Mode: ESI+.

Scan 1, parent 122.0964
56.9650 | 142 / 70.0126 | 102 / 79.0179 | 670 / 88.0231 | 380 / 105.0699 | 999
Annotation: Ion formula C8H12N+; adduct and structure open. Some main peaks are unassigned, so the spectrum may be mixed. Retention time: 163 s.

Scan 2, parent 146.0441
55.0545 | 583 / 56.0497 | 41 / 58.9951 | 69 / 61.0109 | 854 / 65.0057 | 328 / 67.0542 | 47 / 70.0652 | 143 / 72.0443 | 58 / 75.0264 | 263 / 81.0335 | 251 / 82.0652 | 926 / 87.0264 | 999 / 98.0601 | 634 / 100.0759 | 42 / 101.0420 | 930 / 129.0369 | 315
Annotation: Low-mass fragments fit 98.0601 C5H8NO+, 81.0335 C5H5O+, 72.0443 C3H6NO+, 70.0652 C4H8N+. Retention time: 121 s.

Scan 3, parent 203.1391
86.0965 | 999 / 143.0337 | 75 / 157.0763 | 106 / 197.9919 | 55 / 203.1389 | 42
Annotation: Tentative composition C9H19N2O3+. This spectrum alone may not be enough to confirm it. Retention time: 96 s.

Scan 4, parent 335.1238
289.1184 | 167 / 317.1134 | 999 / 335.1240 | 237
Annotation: C16H19N2O6+; most likely C16H18N2O6 as [M+H]+. No structure assigned. This scan alone may not settle the call. Retention time: 157 s.
Candidates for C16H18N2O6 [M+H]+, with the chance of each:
- 0.12 O=C1C2C3C=CC(C2C(=O)N1CCO)C1C(=O)N(CCO)C(=O)C31
- 0.05 O=C(O)CCC(NC(Cc1c[nH]c2ccccc12)C(=O)O)C(=O)O
- 0.04 O=C1C=C(N2CCCC2C(=O)O)C(=O)C=C1N1CCCC1C(=O)O
- 0.79 none of these

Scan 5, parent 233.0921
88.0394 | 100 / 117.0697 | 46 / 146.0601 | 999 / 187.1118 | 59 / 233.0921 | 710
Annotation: Main product ions: 146.0601 C9H8NO+, 117.0697 C9H9+, 88.0394 C3H6NO2+. [M+H]+ of C12H12N2O3; best candidate, uncertain: 2-amino-3-(4-oxoquinolin-1-yl)propanoic acid, NC(Cn1ccc(=O)c2ccccc21)C(=O)O. Retention time: 111 s.
Candidates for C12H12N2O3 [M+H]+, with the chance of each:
- 0.55 2-amino-3-(4-oxoquinolin-1-yl)propanoic acid, NC(Cn1ccc(=O)c2ccccc21)C(=O)O
- 0.45 none of these

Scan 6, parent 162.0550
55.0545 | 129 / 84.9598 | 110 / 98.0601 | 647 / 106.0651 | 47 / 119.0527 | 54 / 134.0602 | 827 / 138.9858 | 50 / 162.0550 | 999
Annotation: Peaks explained: 134.0602 C8H8NO+, 106.0651 C7H8N+. Ion formula C9H8NO2+; adduct and structure open. Retention time: 176 s.

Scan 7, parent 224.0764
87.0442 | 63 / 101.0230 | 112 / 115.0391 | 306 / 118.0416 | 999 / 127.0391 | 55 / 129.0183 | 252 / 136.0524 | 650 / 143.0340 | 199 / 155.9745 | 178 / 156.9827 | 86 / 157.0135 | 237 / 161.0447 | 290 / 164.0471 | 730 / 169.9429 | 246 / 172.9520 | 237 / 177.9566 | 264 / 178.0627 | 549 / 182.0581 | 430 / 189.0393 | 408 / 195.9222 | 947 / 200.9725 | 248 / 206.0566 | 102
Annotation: Ion formula C7H14NO7+; adduct and structure open. This scan alone may not settle the call. Some main peaks are unassigned, so the spectrum may be mixed. Retention time: 71 s.

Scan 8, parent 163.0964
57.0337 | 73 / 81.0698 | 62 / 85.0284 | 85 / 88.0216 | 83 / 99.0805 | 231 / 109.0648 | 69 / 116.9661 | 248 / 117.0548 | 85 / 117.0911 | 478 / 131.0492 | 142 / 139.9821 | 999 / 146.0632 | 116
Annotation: Assigned ions: 117.0911 C6H13O2+, 117.0548 C5H9O3+, 99.0805 C6H11O+. C7H15O4+; most likely C7H14O4 as [M+H]+. No structure assigned. Some main peaks are unassigned, so the spectrum may be mixed. Retention time: 191 s.

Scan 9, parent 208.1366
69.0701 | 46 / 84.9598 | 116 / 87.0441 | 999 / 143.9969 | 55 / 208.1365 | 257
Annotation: Candidate ion formulas, none certain: C9H22NO2S+ (score 0.57, explains 55%). Under C9H22NO2S+: fragment formulas: 87.0441 C4H7O2+, 69.0701 C5H9+. Retention time: 182 s.

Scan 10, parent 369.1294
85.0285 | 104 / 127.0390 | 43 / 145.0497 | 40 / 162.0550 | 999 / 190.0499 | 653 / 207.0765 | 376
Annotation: Assigned ions: 207.0765 C10H11N2O3+, 190.0499 C10H8NO3+, 162.0550 C9H8NO2+. C16H21N2O8+; most likely C16H20N2O8 as [M+H]+. No structure assigned. Retention time: 158 s.

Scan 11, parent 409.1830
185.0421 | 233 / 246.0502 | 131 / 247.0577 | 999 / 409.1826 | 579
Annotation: Fragment formulas: 247.0577 C11H12NaO5+, 185.0421 C6H10NaO5+. Tentative composition C19H30NaO8+. Retention time: 251 s.

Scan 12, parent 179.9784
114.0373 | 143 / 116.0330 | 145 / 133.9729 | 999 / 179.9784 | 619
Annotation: Tentative composition C4H6NO3S2+. Retention time: 143 s.

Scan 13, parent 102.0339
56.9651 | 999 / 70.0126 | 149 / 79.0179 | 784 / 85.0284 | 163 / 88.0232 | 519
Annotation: No confident match or formula. Retention time: 196 s.

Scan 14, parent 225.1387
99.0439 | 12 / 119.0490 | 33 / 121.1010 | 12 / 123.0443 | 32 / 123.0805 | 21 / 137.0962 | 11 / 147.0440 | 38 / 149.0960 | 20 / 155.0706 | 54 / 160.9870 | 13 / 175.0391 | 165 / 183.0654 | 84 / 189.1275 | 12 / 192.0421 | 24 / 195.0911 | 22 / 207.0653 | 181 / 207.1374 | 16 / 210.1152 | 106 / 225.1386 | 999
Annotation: Low-mass fragments fit 121.1010 C9H13+. Retention time: 270 s.

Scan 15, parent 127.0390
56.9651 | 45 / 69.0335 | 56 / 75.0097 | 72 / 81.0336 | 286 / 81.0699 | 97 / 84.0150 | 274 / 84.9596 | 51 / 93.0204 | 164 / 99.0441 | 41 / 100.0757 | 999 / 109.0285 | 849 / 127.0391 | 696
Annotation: Fragment formulas: 109.0285 C6H5O2+, 99.0441 C5H7O2+, 81.0336 C5H5O+, 69.0335 C4H5O+. Ion formula C6H7O3+; adduct and structure open. Retention time: 123 s.

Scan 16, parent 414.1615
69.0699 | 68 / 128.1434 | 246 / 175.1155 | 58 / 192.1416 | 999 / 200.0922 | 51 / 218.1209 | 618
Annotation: Candidate ion formulas, none certain: C16H32NO7S2+ (score 0.13, explains 100%). Low-mass fragments fit 128.1434 C8H18N+, 69.0699 C5H9+. Retention time: 266 s.

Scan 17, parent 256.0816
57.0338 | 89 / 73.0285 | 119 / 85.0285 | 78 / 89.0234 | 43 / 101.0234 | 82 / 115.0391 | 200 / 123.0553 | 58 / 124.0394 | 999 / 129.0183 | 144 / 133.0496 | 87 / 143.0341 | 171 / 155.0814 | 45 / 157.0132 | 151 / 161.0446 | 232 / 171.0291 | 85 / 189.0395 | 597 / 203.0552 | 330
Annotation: Main product ions: 203.0552 C8H11O6+, 189.0395 C7H9O6+, 124.0394 C6H6NO2+. [M+H]+ of C11H13NO6; best candidate, uncertain: ribosylnicotinic acid, O=C([O-])c1ccc[n+](C2OC(CO)C(O)C2O)c1. Retention time: 64 s.
Candidates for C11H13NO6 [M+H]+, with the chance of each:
- 0.64 ribosylnicotinic acid, O=C([O-])c1ccc[n+](C2OC(CO)C(O)C2O)c1
- 0.06 O=C([O-])c1ccc[n+](C2OCC(O)C(O)C2O)c1
- 0.30 none of these

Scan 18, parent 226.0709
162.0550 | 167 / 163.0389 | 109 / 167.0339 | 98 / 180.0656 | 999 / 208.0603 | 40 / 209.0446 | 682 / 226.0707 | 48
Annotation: Fragments: 209.0446 C10H9O5+, 180.0656 C9H10NO3+, 163.0389 C9H7O3+, 162.0550 C9H8NO2+. [M+H]+ of C10H11NO5; best candidate, uncertain: 3-carboxytyrosine, NC(Cc1ccc(O)c(C(=O)O)c1)C(=O)O. Class: Carboxylic acids and derivatives. Retention time: 124 s.
Candidates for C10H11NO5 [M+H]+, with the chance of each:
- 0.56 3-carboxytyrosine, NC(Cc1ccc(O)c(C(=O)O)c1)C(=O)O
- 0.44 none of these

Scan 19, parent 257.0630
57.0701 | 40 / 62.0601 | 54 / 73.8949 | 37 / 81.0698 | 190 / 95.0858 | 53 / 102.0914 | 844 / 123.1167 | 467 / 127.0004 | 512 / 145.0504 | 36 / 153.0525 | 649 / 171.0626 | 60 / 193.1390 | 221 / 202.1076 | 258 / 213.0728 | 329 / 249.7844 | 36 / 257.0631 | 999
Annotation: Assigned ions: 213.0728 C8H14NaO5+, 153.0525 C6H10NaO3+, 127.0004 C3H4NaO4+, 81.0698 C6H9+. C9H14NaO7+; most likely C9H14O7 as [M+Na]+. No structure assigned. Retention time: 213 s.

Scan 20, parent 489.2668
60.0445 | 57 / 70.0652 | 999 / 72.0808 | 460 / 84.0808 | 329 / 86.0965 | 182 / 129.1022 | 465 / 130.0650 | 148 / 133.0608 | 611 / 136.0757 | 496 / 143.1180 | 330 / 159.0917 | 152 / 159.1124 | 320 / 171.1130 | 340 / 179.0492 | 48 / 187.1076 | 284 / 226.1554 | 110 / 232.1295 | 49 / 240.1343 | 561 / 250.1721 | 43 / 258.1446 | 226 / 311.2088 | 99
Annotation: C20H37N6O8+; most likely C20H36N6O8 as [M+H]+. No structure assigned. This scan alone may not settle the call. Retention time: 196 s.

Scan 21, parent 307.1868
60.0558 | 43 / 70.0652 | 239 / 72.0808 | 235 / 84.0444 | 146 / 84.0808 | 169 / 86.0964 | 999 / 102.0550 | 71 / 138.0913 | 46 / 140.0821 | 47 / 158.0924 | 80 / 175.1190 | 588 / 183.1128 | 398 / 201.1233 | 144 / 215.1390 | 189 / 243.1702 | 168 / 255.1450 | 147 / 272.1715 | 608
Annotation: Losses from the precursor: CH2O2 + H2O to 243.1702. Low-mass fragments fit 86.0964 C5H12N+, 84.0808 C5H10N+, 84.0444 C4H6NO+, 72.0808 C4H10N+, 70.0652 C4H8N+. Retention time: 191 s.

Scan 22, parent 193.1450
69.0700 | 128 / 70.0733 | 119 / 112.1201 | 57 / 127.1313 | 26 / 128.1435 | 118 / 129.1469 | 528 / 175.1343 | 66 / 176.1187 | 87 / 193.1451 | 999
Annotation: Ion formula C9H22NOS+; adduct and structure open. The selected precursor is its M+1 isotope peak. Retention time: 168 s.

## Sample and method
Organism or sample type: Arabidopsis thaliana
MS platform: Q Exactive
Sample: genotype: tt4-2 mutant expressing kava SPS2
Study: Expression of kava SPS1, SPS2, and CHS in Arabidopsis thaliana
